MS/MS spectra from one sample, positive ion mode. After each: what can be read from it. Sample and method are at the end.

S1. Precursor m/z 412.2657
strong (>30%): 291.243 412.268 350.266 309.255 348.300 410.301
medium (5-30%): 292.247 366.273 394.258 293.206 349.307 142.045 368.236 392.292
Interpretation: Ion formula C20H39NNaO6+; adduct and structure open. Another ion of the same compound would help confirm this. RT = 242 s

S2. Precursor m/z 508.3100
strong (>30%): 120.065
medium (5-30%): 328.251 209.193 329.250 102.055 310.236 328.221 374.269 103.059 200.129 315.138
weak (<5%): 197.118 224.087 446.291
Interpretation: Best ion formula, uncertain: C24H46NO10+. This scan alone may not settle the call. RT = 242 s.
Fragment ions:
m/z 102.055 C4H8NO2+
m/z 120.065 C4H10NO3+
m/z 197.118 C11H17O3+
m/z 200.129 C10H18NO3+
m/z 310.236 C18H32NO3+
m/z 328.251 C18H34NO4+
m/z 329.250 C22H33O2+
m/z 374.269 C23H36NO3+
Structure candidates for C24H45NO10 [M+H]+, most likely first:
10% Broussonetine A, O=C(CCCO)CCCCCCCCCC1NC(CO)C(O)C1OC1OC(CO)C(O)C(O)C1O
9% Broussonetine B, O=C(CCCCO)CCCCCCCCC1NC(CO)C(O)C1OC1OC(CO)C(O)C(O)C1O
3% O=C(O)CC(CCCCCCCCCC1CCC(O)C(CO)N1)OC1OC(CO)C(O)C(O)C1O
78% not listed

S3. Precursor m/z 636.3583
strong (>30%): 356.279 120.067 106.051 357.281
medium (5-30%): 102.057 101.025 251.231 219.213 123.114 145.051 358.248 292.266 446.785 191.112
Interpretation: Ion C30H54NO13+, likely [M+H]+ of C30H53NO13; structure open. This scan alone may not settle the call. RT = 279 s.
Fragment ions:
m/z 106.051 C3H8NO3+
m/z 120.067 C4H10NO3+
m/z 145.051 C6H9O4+
m/z 292.266 C19H34NO+
m/z 356.279 C20H38NO4+

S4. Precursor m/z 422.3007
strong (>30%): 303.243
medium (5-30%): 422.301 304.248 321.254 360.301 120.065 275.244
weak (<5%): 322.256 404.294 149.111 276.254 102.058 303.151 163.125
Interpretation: Candidate ion formulas, none certain: C23H40N3O4+ 0.86. If right, neutral C23H39N3O4, [M+H]+. If C23H40N3O4+: peaks explained: 360.301 C22H38N3O+, 321.254 C19H33N2O2+, 303.243 C19H31N2O+, 120.065 C4H10NO3+. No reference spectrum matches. RT = 294 s

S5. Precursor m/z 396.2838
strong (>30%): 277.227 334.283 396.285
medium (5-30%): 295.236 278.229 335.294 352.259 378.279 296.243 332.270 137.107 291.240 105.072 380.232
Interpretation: Candidate ion formulas, none certain: C21H38N3O4+ 0.10. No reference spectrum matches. RT = 231 s

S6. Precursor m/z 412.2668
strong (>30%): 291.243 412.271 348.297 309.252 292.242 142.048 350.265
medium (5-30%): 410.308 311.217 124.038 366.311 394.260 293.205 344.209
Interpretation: Ion C20H39NNaO6+, likely [M+Na]+ of C20H39NO6; structure open. Another ion of the same compound would help confirm this. RT = 244 s.
Fragment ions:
m/z 124.038 C4H7NNaO2+
m/z 142.048 C4H9NNaO3+
m/z 350.265 C19H37NNaO3+
m/z 394.260 C20H37NNaO5+
m/z 412.271 precursor

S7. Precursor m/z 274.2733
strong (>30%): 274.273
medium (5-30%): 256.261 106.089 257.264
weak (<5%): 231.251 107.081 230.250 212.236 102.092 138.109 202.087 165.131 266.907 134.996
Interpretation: Best ion formula, uncertain: C16H36NO2+. This scan alone may not settle the call. RT = 295 s

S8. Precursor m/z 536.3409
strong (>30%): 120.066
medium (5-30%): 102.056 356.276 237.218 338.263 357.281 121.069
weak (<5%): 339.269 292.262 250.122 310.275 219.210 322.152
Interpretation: Ion C26H50NO10+, likely [M+H]+ of C26H49NO10; structure open. RT = 268 s.
Fragment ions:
m/z 102.056 C4H8NO2+
m/z 120.066 C4H10NO3+

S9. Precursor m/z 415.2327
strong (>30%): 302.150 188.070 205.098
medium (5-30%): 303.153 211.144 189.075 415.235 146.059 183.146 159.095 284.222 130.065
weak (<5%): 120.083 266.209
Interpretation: [M+H]+ of C22H30N4O4; a weak lead is CCC(C)C(N)C(=O)N1CCCC1C(=O)NC(Cc1c[nH]c2ccccc12)C(=O)O or something close to it. RT = 202 s.
Fragment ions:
m/z 130.065 C9H8N+
m/z 205.098 C11H13N2O2+
m/z 211.144 C11H19N2O2+
m/z 302.150 C16H20N3O3+
m/z 415.235 precursor
Structure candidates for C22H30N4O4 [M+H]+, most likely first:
24% CCC(C)C(N)C(=O)N1CCCC1C(=O)NC(Cc1c[nH]c2ccccc12)C(=O)O
16% CC(C)CC(N)C(=O)N1CCCC1C(=O)NC(Cc1c[nH]c2ccccc12)C(=O)O
60% not listed

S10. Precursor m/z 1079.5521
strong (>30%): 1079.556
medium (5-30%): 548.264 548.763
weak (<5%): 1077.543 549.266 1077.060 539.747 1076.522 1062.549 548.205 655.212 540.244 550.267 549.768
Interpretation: Best ion formula, uncertain: C49H76N12NaO14+. Another ion of the same compound would help confirm this. RT = 286 s

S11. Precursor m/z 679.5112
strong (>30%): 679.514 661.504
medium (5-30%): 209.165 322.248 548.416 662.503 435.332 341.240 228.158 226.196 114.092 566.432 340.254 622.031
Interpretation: Best ion formula, uncertain: C36H67N6O6+. RT = 208 s.
Fragment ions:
m/z 114.092 C6H12NO+
m/z 209.165 C12H21N2O+
m/z 340.254 C13H34N5O5+
m/z 341.240 C13H33N4O6+
m/z 548.416 C30H54N5O4+
m/z 661.504 C36H65N6O5+
m/z 679.514 precursor

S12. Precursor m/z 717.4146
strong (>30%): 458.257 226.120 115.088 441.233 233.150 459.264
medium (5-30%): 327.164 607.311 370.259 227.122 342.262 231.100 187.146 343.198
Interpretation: By mass alone: 115.088 C5H11N2O+. No formula scored well. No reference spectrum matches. RT = 305 s

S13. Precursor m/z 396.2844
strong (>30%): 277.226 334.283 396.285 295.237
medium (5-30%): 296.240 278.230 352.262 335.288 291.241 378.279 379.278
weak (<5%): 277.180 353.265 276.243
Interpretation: Candidate ion formulas, none certain: C21H38N3O4+ 0.32. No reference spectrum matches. RT = 230 s

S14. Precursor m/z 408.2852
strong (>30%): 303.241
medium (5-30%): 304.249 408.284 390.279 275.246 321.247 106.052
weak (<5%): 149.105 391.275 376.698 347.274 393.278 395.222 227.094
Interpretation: Candidate ion formulas, none certain: C22H38N3O4+ 0.56. If right, neutral C22H37N3O4, [M+H]+. If C22H38N3O4+: fragment formulas: 390.279 C22H36N3O3+, 304.249 C16H34NO4+. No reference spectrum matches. RT = 285 s

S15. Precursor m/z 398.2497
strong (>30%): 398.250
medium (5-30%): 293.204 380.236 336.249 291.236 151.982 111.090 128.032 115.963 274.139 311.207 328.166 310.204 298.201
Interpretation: Ion formula C19H37NNaO6+; adduct and structure open. Another ion of the same compound would help confirm this. RT = 252 s

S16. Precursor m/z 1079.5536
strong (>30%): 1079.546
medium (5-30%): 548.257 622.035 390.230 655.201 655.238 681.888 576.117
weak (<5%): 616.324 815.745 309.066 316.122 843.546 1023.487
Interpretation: Best ion formula, uncertain: C49H76N12NaO14+. Another ion of the same compound would help confirm this. RT = 287 s.
Fragment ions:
m/z 1023.487 C45H68N12NaO14+
m/z 1079.546 precursor

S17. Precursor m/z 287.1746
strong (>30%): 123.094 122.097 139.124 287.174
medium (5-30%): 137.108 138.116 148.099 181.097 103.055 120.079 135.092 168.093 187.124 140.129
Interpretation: Ion C17H23N2O2+, likely [M+H]+ of C17H22N2O2; structure open. RT = 222 s.
Fragment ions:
m/z 103.055 C8H7+
m/z 122.097 C8H12N+
m/z 135.092 C8H11N2+
m/z 137.108 C8H13N2+
m/z 139.124 C8H15N2+
m/z 181.097 C9H13N2O2+
m/z 187.124 C12H15N2+
m/z 287.174 precursor

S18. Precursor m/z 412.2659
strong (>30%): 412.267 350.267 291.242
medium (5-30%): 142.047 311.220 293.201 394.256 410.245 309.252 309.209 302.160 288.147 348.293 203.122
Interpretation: Ion C20H39NNaO6+, likely [M+Na]+ of C20H39NO6; structure open. Another ion of the same compound would help confirm this. RT = 246 s.
Fragment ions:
m/z 142.047 C4H9NNaO3+
m/z 309.209 C18H29O4+
m/z 350.267 C19H37NNaO3+
m/z 394.256 C20H37NNaO5+
m/z 412.267 precursor

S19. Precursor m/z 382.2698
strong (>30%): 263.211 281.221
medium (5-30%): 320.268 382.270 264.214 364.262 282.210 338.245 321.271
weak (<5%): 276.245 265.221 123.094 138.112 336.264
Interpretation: Losses from the precursor: H2O to 364.262. Candidate ion formulas, none certain: C20H36N3O4+ 0.86. If right, neutral C20H35N3O4, [M+H]+. If C20H36N3O4+: peaks explained: 364.262 C20H34N3O3+, 338.245 C18H32N3O3+, 336.264 C19H34N3O2+, 320.268 C19H34N3O+, 281.221 C16H29N2O2+, 276.245 C17H30N3+, 263.211 C16H27N2O+. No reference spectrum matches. RT = 217 s

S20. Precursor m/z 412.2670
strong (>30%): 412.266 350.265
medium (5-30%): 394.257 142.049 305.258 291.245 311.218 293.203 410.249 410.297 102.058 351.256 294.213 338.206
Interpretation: Best ion formula, uncertain: C20H39NNaO6+. Another ion of the same compound would help confirm this. RT = 247 s.
Fragment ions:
m/z 142.049 C4H9NNaO3+
m/z 311.218 C16H32NaO4+
m/z 350.265 C19H37NNaO3+
m/z 394.257 C20H37NNaO5+
m/z 412.266 precursor

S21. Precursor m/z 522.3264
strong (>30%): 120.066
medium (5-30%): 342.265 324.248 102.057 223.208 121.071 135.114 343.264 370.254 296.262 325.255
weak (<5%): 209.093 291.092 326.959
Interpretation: Ion C25H48NO10+, likely [M+H]+ of C25H47NO10; structure open. RT = 255 s.
Fragment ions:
m/z 120.066 C4H10NO3+
m/z 223.208 C15H27O+
m/z 296.262 C18H34NO2+
m/z 325.255 C23H33O+
m/z 342.265 C19H36NO4+
m/z 343.264 C23H35O2+

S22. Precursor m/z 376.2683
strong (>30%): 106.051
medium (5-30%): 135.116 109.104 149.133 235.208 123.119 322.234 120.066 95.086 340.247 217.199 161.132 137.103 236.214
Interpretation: Best ion formula, uncertain: C19H38NO6+. This scan alone may not settle the call. RT = 235 s.
Fragment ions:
m/z 95.086 C7H11+
m/z 106.051 C3H8NO3+
m/z 120.066 C4H10NO3+
m/z 135.116 C10H15+
m/z 149.133 C11H17+
m/z 161.132 C12H17+
m/z 235.208 C16H27O+
m/z 340.247 C19H34NO4+

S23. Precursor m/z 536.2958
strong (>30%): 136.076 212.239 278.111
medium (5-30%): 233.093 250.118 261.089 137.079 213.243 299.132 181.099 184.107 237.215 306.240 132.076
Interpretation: No formula scored well. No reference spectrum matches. RT = 300 s

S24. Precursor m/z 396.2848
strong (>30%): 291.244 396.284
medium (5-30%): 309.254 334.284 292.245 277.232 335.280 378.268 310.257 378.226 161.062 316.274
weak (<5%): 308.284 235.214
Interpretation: Candidate ion formulas, none certain: C21H38N3O4+ 0.51. If right, neutral C21H37N3O4, [M+H]+. If C21H38N3O4+: fragment formulas: 334.284 C20H36N3O+, 309.254 C18H33N2O2+, 291.244 C18H31N2O+. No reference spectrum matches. RT = 238 s

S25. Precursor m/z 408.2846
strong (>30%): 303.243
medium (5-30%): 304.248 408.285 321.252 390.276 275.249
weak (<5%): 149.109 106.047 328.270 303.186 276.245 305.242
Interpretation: Candidate ion formulas, none certain: C22H38N3O4+ 0.82. If right, neutral C22H37N3O4, [M+H]+. If C22H38N3O4+: main product ions: 390.276 C22H36N3O3+, 321.252 C19H33N2O2+, 303.243 C19H31N2O+, 275.249 C18H31N2+. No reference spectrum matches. RT = 283 s

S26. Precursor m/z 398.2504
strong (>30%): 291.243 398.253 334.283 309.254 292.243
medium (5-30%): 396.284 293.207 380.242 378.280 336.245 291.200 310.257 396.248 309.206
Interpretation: Ion formula C19H37NNaO6+; adduct and structure open. Another ion of the same compound would help confirm this. RT = 239 s

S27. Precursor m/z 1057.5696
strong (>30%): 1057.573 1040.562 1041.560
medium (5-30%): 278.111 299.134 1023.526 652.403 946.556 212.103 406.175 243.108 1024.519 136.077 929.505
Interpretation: Best ion formula, uncertain: C49H77N12O14+. RT = 287 s.
Fragment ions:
m/z 136.077 C8H10NO+
m/z 1023.526 C48H71N12O13+
m/z 1057.573 precursor
Structure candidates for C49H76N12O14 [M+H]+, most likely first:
18% C-15 iturin A, CCC(C)CCCCCCCCC1CC(=O)NC(CC(N)=O)C(=O)NC(Cc2ccc(O)cc2)C(=O)NC(CC(N)=O)C(=O)NC(CCC(N)=O)C(=O)N2CCCC2C(=O)NC(CC(N)=O)C(=O)NC(CO)C(=O)N1
6% Iturin A-4, CC(C)CCCCCCCCCC1CC(O)=NC(CC(N)=O)C(O)=NC(Cc2ccc(O)cc2)C(O)=NC(CC(N)=O)C(O)=NC(CCC(N)=O)C(=O)N2CCCC2C(O)=NC(CC(N)=O)C(O)=NC(CO)C(O)=N1
4% CCCCCCCCCCCCC1CC(=O)NC(CC(N)=O)C(=O)NC(Cc2ccc(O)cc2)C(=O)NC(CC(N)=O)C(=O)NC(CCC(N)=O)C(=O)N2CCCC2C(=O)NC(CC(N)=O)C(=O)NC(CO)C(=O)N1
3% Maribasin B, CCC(C)CCCCCCCCC1CC(=O)NC(CC(N)=O)C(=O)NC(Cc2ccc(O)cc2)C(=O)NC(CC(N)=O)C(=O)NC(CO)C(=O)NC(CC(N)=O)C(=O)NC(CCC(N)=O)C(=O)N2CCCC2C(=O)N1
69% not listed

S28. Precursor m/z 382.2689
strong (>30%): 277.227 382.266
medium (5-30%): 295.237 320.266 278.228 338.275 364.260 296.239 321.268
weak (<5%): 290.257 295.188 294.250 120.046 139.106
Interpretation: Candidate ion formulas, none certain: C20H36N3O4+ 0.77. If right, neutral C20H35N3O4, [M+H]+. If C20H36N3O4+: assigned ions: 364.260 C20H34N3O3+, 295.237 C17H31N2O2+, 277.227 C17H29N2O+. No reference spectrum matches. RT = 224 s

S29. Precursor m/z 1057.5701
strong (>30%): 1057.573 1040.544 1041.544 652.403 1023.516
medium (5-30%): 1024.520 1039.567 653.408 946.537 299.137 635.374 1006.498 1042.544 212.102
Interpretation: Ion C49H77N12O14+, likely [M+H]+ of C49H76N12O14; structure open. RT = 286 s.
Fragment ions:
m/z 1039.567 C49H75N12O13+
m/z 1040.544 C49H74N11O14+
m/z 1041.544 C48H73N12O14+
m/z 1057.573 precursor

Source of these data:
Sample origin: Bacillus subtilis
Mass spectrometer: maXis
Study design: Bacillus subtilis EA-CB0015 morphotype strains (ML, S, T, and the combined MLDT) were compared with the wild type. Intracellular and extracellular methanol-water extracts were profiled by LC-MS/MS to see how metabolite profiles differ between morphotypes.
This injection: genotype: morphotype S; strain: EA-CB0015
Project: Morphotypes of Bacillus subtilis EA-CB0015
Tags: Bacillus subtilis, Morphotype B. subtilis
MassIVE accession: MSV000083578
